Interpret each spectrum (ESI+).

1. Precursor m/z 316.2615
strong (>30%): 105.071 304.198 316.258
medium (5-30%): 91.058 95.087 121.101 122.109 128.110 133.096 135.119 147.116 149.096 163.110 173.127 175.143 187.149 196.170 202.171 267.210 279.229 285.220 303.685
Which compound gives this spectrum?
Tentative composition C21H34NO+. This scan alone may not settle the call. Eluted at 8.8 min.

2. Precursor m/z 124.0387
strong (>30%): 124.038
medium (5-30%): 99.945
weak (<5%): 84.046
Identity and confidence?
Ion formula C6H6NO2+; adduct and structure open. This scan alone may not settle the call. Eluted at 8.8 min.

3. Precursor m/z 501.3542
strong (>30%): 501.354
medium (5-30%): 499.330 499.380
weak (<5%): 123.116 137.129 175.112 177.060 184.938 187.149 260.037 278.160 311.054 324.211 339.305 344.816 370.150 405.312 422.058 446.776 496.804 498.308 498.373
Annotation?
Tentative composition C29H50NaO5+. Another ion of the same compound would help confirm this. Eluted at 8.8 min.

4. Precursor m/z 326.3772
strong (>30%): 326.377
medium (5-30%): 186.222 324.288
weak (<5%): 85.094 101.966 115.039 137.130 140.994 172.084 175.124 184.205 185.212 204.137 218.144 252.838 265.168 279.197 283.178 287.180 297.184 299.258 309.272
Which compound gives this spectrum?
[M]+ of C22H48N; a weak lead is Didecyl-dimethylammonium, CCCCCCCCCC[N+](C)(C)CCCCCCCCCC or something close to it. Eluted at 8.8 min.

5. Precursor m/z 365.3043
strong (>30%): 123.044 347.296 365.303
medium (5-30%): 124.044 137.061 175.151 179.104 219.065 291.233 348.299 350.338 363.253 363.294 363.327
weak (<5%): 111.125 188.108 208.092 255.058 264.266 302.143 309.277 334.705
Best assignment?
Tentative composition C23H41O3+. Eluted at 8.8 min.
Peak assignments: 365.303 C23H41O3+ precursor; 347.296 C23H39O2+ loss of H2O; 309.277 C20H37O2+ loss of C3H4O; 291.233 C19H31O2+ loss of C4H10O; 123.044 C7H7O2+

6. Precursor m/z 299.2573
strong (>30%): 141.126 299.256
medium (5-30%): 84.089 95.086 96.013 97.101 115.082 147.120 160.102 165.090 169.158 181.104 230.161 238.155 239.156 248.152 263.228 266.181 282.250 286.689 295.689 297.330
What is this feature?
Tentative composition C18H35O3+. Much of the strong signal is not assigned to this ion. Eluted at 8.8 min.

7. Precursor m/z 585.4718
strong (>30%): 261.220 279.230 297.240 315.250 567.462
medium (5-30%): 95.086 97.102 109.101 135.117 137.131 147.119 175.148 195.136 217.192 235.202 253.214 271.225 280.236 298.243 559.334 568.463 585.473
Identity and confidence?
Tentative composition C34H65O7+. Eluted at 8.9 min.
Peak assignments: 585.473 C34H65O7+ precursor; 567.462 C34H63O6+ loss of H2O; 315.250 C18H35O4+; 297.240 C18H33O3+; 279.230 C18H31O2+; 271.225 C16H31O3+; 261.220 C18H29O+; 253.214 C16H29O2+; 217.192 C16H25+; 195.136 C12H19O2+; 175.148 C13H19+; 137.131 C10H17+; 135.117 C10H15+; 109.101 C8H13+; 97.102 C7H13+; 95.086 C7H11+

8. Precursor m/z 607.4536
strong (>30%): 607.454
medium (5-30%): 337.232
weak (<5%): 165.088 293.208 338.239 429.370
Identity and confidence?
Tentative composition C34H64NaO7+. Eluted at 8.9 min.
Peak assignments: 607.454 C34H64NaO7+ precursor; 429.370 C27H50NaO2+; 165.088 C8H14NaO2+

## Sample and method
Source: Mus musculus
Mass spectrometer: maXis
Study design: Fecal metabolomics of mice on high-fat or normal chow diet across NAFLD, NASH and HCC models, including knockouts of immune genes (Iga, Cd8a, Rag1) and antibiotic treatment. The design compares immune-deficient mice with wild-type controls and diets.
This injection: method: reverse phase C18, ESI positive, maXis Impact HD; antibiotics: none; time: 2 months; strain: C57Bl/6; treatment: normal chow diet; extract: ethanol-water (9:1); material: feces
Title: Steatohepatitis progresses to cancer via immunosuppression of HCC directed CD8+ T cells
